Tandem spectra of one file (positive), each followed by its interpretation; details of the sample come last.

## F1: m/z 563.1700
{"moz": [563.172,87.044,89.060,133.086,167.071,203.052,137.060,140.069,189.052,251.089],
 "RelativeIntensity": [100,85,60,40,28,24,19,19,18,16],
 "assignment": ["C25H32NaO13+ (precursor)","C4H7O2+","C4H9O2+","C6H13O3+","C9H11O3+","C6H12NaO6+","C8H9O2+","","C9H10NaO3+","C11H16NaO5+"]}
Annotation?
Ion formula probably C25H32NaO13+. This spectrum alone may not be enough to confirm it. (p = 0.63). Retention 2.0 min.

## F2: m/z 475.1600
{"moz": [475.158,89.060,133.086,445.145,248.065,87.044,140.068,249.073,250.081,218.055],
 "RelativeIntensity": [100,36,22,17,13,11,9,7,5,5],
 "assignment": ["C24H27O10+ (precursor)","C4H9O2+","C6H13O3+","","","C4H7O2+","","","",""]}
What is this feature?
Ion formula probably C24H27O10+. This spectrum alone may not be enough to confirm it. (p = 0.57). Retention 2.1 min.

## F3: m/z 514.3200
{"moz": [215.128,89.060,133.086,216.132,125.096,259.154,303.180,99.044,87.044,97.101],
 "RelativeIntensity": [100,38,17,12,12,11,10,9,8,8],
 "assignment": ["C11H19O4+","C4H9O2+","C6H13O3+","","C8H13O+","C13H23O5+","","C5H7O2+","C4H7O2+","C7H13+"]}
Best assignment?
Likely formula C23H44O11 ([M+NH4]+, ion C23H48NO11+). (p = 0.77). Retention 2.7 min.

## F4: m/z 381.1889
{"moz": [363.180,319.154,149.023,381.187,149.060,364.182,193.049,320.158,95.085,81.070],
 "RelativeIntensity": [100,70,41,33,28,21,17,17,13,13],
 "assignment": ["C20H27O6+ (loss of H2O)","C18H23O5+ (loss of C2H6O2)","C8H5O3+","C20H29O7+ (precursor)","C9H9O2+","","C10H9O4+","","C7H11+","C6H9+"]}
Identity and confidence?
Ion formula probably C20H29O7+. This spectrum alone may not be enough to confirm it. (p = 0.58). Retention 3.1 min.

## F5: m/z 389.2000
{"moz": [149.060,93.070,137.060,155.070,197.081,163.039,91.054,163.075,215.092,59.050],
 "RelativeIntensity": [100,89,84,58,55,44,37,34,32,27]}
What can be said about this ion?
By mass alone: 93.070 C7H9+, 91.054 C7H7+, 59.050 C3H7O+. No formula scored well. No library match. Retention 3.7 min.

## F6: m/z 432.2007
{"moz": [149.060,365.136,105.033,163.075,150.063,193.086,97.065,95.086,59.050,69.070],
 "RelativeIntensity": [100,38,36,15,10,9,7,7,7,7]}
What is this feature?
By mass alone: 95.086 C7H11+, 69.070 C5H9+, 59.050 C3H7O+. No formula scored well. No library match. Retention 4.2 min.

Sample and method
Organism or sample type: Homo sapiens
Acquired on: Q Exactive
Study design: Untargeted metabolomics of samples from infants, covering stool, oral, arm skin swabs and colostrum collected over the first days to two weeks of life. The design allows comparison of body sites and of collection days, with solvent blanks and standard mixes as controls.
Material: oral cavity swab
Extract: ethanol-water (9:1)
Time: day 1
Method: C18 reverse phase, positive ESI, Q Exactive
Keywords: SEED, untargeted metabolomics, fecal
